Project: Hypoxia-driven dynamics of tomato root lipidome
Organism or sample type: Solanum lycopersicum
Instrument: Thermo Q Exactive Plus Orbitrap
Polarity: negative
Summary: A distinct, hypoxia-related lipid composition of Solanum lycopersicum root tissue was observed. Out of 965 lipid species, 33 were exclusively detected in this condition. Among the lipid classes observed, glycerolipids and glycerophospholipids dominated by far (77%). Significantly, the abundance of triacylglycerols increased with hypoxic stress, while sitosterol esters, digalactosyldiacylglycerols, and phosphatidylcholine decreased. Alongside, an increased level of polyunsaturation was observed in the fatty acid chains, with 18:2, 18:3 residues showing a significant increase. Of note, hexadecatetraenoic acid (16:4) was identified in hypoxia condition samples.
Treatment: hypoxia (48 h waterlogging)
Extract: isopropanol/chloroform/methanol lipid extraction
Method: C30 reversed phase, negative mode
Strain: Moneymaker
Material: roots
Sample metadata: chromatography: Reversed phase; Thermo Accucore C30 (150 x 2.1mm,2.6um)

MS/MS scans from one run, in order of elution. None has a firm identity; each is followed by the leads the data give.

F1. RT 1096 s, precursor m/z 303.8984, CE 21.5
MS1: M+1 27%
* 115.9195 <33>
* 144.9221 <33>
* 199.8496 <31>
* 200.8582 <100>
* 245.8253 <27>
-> Reads as inorganic or metal-containing ion.

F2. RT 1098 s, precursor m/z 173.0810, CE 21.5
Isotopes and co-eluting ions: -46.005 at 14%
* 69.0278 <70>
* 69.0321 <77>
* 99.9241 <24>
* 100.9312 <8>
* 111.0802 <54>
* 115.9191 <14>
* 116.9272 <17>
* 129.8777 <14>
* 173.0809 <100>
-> Reads as inorganic or metal-containing ion. A better scan would help confirm this.

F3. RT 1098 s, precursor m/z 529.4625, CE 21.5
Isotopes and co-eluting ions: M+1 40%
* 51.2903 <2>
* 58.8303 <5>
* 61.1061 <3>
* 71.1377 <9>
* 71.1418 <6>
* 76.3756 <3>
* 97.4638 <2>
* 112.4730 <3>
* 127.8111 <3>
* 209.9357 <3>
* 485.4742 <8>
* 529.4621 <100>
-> Tentative composition C35H61O3-. A better scan would help confirm this.

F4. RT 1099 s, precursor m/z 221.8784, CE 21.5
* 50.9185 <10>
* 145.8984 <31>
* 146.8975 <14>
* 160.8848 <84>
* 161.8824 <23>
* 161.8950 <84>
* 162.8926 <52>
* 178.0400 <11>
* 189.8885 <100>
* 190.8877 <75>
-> Reads as inorganic or metal-containing ion.

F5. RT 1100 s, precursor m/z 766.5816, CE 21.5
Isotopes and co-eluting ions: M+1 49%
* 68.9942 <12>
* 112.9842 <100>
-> Tentative composition C42H81NNaO9-. Another ion of the same compound would help confirm this.

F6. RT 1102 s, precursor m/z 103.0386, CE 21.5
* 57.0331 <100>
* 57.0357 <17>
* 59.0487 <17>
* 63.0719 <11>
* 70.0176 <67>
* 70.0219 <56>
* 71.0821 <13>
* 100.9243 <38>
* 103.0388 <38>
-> Losses from the precursor: CO2 to 59.0487, CH2O2 to 57.0331. Formula: undetermined. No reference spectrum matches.

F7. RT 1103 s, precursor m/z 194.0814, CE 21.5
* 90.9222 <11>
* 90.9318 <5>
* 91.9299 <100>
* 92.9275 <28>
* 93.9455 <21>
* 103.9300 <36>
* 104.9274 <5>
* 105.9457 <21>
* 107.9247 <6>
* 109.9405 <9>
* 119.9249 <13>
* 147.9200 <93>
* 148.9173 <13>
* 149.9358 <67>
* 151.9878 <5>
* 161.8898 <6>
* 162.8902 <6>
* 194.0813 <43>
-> Reads as inorganic or metal-containing ion. The spectrum may be mixed.

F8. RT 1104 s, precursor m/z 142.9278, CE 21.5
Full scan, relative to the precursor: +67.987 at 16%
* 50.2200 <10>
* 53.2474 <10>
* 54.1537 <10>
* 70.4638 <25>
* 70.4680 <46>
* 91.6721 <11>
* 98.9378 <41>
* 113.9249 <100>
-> Reads as inorganic or metal-containing ion. A better scan would help confirm this.
